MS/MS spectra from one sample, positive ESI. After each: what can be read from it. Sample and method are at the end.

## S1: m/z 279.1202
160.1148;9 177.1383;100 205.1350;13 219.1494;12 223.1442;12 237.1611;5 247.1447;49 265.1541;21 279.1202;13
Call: Ion formula C13H20NaO5+; adduct and structure open. Another ion of the same compound would help confirm this. Some main peaks are unassigned, so the spectrum may be mixed. Observed at 2.8 min.

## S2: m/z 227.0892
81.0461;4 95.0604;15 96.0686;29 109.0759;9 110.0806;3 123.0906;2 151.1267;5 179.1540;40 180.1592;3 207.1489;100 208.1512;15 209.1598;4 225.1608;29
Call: Ion formula probably C11H15O5+. This scan alone may not settle the call. Some main peaks are unassigned, so the spectrum may be mixed. Observed at 2.8 min.

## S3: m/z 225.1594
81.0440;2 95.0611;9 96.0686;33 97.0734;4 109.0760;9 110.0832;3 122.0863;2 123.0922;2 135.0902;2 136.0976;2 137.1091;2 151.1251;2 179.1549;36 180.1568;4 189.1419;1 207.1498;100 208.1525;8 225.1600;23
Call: Neutral losses: H2O to 207.1498, CH2O2 to 179.1549. Fragments: 207.1498 C12H19N2O+, 179.1549 C11H19N2+. [M+H]+ of C12H20N2O2; best candidate, uncertain: 8-(1-methylimidazol-2-yl)octanoic acid, Cn1ccnc1CCCCCCCC(=O)O. Observed at 2.8 min.
Structure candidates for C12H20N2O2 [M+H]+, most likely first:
- 8-(1-methylimidazol-2-yl)octanoic acid, Cn1ccnc1CCCCCCCC(=O)O (50%)
- something else (50%)

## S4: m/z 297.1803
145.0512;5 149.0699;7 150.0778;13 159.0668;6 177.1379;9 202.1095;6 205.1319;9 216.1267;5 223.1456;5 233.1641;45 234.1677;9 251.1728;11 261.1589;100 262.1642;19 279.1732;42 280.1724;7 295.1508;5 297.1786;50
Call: Neutral losses: 2 H2O to 261.1589, CH2O2 to 251.1728, CH2O2 + H2O to 233.1641. Ranked ion formulas (unconfirmed): C15H25N2O4+ 0.90. Top candidate: [M+H]+ of C15H24N2O4. Under C15H25N2O4+: fragments: 279.1732 C15H23N2O3+, 261.1589 C15H21N2O2+, 251.1728 C14H23N2O2+, 233.1641 C14H21N2O+, 177.1379 C11H17N2+, 150.0778 C5H12NO4+. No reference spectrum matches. Observed at 3.0 min.

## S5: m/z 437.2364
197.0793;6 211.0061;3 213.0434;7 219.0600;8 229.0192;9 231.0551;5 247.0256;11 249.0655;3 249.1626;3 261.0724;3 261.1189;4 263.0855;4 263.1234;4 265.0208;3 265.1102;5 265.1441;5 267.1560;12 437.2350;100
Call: Ion formula probably C18H38NaO10+. Another ion of the same compound would help confirm this. Observed at 3.0 min.

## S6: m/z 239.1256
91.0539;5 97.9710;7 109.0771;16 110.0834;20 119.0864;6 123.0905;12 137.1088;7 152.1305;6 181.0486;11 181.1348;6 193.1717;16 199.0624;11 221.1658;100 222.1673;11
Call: Neutral losses: C5H7NO3 to 110.0834. Fragments with one fitting formula: 137.1088 C8H13N2+, 109.0771 C6H9N2+. Formula: undetermined. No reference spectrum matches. Observed at 3.1 min.

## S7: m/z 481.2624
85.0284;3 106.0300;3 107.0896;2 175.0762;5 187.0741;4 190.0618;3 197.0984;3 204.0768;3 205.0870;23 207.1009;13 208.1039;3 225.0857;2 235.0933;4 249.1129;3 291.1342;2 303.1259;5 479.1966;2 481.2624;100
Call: [M+Na]+ of C20H42O11, probably decaethylene glycol, OCCOCCOCCOCCOCCOCCOCCOCCOCCOCCO. Another ion of the same compound would help confirm this. Observed at 3.2 min.

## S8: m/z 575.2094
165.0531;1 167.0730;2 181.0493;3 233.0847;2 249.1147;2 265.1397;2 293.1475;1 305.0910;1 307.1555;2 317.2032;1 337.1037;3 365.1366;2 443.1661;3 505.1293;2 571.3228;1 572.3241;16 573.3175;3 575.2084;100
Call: Neutral losses: C5H8O4 to 443.1661. Main product ions: 505.1293 C22H26NaO12+, 365.1366 C20H22NaO5+, 337.1037 C18H18NaO5+, 265.1397 C13H22NaO4+, 249.1147 C14H17O4+. Ion formula probably C27H36NaO12+. Observed at 3.3 min.

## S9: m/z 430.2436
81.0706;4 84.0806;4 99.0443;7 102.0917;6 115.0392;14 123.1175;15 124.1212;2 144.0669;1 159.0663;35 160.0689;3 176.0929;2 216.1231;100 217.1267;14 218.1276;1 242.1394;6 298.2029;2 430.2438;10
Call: Assigned ions: 242.1394 C12H20NO4+, 216.1231 C10H18NO4+, 159.0663 C7H11O4+, 123.1175 C9H15+, 115.0392 C5H7O3+, 99.0443 C5H7O2+. [M+H]+ of C21H35NO8, probably COC(=O)CCC(=O)OCCN1C(C)(C)CC(OC(=O)CCC(=O)OC)CC1(C)C. Class: Carboxylic acids and derivatives. Observed at 3.4 min.
Structure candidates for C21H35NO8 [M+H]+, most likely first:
- COC(=O)CCC(=O)OCCN1C(C)(C)CC(OC(=O)CCC(=O)OC)CC1(C)C (78%)
- something else (22%)

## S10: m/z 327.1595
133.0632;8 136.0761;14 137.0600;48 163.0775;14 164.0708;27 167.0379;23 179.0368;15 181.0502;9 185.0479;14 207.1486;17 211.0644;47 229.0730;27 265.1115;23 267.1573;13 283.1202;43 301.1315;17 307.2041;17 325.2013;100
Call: Ion formula C20H23O4+; adduct and structure open. This scan alone may not settle the call. Some main peaks are unassigned, so the spectrum may be mixed. Observed at 3.4 min.

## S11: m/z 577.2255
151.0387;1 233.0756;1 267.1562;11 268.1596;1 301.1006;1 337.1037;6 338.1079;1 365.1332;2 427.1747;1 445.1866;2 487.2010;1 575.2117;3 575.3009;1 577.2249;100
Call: Neutral losses: C5H8O4 to 445.1866. Ranked ion formulas (unconfirmed): C24H37N2O14+ 0.11. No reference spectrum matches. Observed at 3.5 min.

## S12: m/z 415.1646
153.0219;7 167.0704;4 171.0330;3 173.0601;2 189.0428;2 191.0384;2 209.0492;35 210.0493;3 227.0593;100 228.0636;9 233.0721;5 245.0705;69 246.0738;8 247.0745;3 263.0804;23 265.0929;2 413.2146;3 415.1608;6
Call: Reads as metal adduct ion. This scan alone may not settle the call. Observed at 3.6 min.

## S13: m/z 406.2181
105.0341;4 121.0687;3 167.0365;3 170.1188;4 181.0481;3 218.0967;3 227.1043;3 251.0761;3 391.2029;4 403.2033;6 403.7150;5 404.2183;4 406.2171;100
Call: Ion formula probably C18H36N3O3S2+. Another ion of the same compound would help confirm this. Observed at 3.6 min.

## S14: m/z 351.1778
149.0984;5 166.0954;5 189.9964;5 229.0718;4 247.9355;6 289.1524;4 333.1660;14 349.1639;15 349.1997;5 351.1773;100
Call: Neutral losses: H2O to 333.1660. Ion formula probably C17H28NaO6+. This scan alone may not settle the call. Observed at 3.7 min.

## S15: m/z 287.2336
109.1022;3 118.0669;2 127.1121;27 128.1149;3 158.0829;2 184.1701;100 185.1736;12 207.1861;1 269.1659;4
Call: Main product ions: 184.1701 C11H22NO+, 127.1121 C8H15O+. [M+H]+ of C15H30N2O3, probably carboxymethyl-dimethyl-[3-(octanoylamino)propyl]azanium, CCCCCCCC(=O)NCCC[N+](C)(C)CC(=O)[O-]. Observed at 3.7 min.
Structure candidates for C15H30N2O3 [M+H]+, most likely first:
- carboxymethyl-dimethyl-[3-(octanoylamino)propyl]azanium, CCCCCCCC(=O)NCCC[N+](C)(C)CC(=O)[O-] (82%)
- something else (18%)

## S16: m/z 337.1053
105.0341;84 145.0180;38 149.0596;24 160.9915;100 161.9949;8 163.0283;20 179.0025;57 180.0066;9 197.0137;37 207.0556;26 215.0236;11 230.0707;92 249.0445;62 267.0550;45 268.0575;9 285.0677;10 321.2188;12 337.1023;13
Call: Ion formula probably C18H18NaO5+. The call may need more than this one scan. Some main peaks are unassigned, so the spectrum may be mixed. Observed at 3.7 min.

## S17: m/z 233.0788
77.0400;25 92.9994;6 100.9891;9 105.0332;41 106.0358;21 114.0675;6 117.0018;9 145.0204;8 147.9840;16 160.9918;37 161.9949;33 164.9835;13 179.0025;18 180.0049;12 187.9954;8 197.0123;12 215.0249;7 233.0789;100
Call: [M+Na]+ of C11H14O4; best candidate, uncertain: 2-(2-Hydroxyethoxy)ethyl benzoate, O=C(OCCOCCO)c1ccccc1. Observed at 3.7 min.

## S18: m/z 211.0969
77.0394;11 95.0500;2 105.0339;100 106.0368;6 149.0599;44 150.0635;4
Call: Assigned ions: 149.0599 C9H9O2+, 105.0339 C7H5O+, 77.0394 C6H5+. [M+H]+ of C11H14O4, probably 2-(2-Hydroxyethoxy)ethyl benzoate, O=C(OCCOCCO)c1ccccc1. Observed at 3.8 min.
Structure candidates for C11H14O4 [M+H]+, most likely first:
- 2-(2-Hydroxyethoxy)ethyl benzoate, O=C(OCCOCCO)c1ccccc1 (75%)
- something else (25%)

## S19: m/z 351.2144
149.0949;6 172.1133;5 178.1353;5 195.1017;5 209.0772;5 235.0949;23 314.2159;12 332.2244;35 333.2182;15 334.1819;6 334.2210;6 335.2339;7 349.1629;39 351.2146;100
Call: Ion formula probably C18H32NaO5+. This scan alone may not settle the call. Observed at 3.8 min.

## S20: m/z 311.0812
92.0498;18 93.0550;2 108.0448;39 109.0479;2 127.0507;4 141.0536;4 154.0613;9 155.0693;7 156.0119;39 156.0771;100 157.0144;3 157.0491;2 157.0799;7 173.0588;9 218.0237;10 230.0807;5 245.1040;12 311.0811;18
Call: Peaks explained: 156.0771 C6H10N3O2+, 156.0119 C6H6NO2S+. [M+H]+ of C12H14N4O4S, probably Sulfadimethoxine, COc1cc(NS(=O)(=O)c2ccc(N)cc2)nc(OC)n1. Observed at 3.9 min.
Structure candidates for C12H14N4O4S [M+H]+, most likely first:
- Sulfadimethoxine, COc1cc(NS(=O)(=O)c2ccc(N)cc2)nc(OC)n1 (79%)
- sulphamoprine, COc1cc(OC)nc(NS(=O)(=O)c2ccc(N)cc2)n1 (9%)
- Sulfadoxine, COc1ncnc(NS(=O)(=O)c2ccc(N)cc2)c1OC (5%)
- something else (7%)

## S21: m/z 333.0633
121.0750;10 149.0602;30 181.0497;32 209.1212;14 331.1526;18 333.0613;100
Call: [M+Na]+ of C12H14N4O4S; best candidate, uncertain: Sulfadimethoxine, COc1cc(NS(=O)(=O)c2ccc(N)cc2)nc(OC)n1. Class: Benzene and substituted derivatives. Another ion of the same compound would help confirm this. Observed at 3.9 min.

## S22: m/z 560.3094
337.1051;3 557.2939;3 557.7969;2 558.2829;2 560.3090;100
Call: Ion formula probably C27H46NO11+. This scan alone may not settle the call. Observed at 3.9 min.

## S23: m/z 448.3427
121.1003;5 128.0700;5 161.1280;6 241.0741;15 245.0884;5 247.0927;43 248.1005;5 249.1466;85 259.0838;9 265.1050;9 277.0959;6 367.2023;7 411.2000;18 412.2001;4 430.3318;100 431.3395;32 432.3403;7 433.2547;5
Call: Neutral losses: H2O to 430.3318. Peaks explained: 430.3318 C27H44NO3+, 249.1466 C15H21O3+. Ion formula probably C27H46NO4+. Observed at 4.0 min.

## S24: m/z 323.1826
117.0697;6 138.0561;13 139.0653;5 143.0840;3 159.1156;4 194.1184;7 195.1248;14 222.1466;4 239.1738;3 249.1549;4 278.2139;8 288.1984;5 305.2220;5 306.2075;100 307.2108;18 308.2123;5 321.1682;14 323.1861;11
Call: Ion formula probably C16H28NaO5+. This scan alone may not settle the call. Some main peaks are unassigned, so the spectrum may be mixed. Observed at 4.2 min.

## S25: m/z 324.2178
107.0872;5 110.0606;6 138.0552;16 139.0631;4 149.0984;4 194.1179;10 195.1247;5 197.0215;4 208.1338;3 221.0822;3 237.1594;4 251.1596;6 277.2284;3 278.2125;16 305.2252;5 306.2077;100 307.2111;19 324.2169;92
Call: Neutral losses: H2O to 306.2077, CH2O2 to 278.2125. C18H30NO4+; most likely C18H29NO4 as [M+H]+. No structure assigned. This scan alone may not settle the call. Observed at 4.2 min.

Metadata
Organism or sample type: Homo sapiens
MS platform: maXis
Clinical group: pregnant
Method: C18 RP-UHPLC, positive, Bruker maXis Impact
Treatment: before probiotic supplement
Material: rectal swab
Study: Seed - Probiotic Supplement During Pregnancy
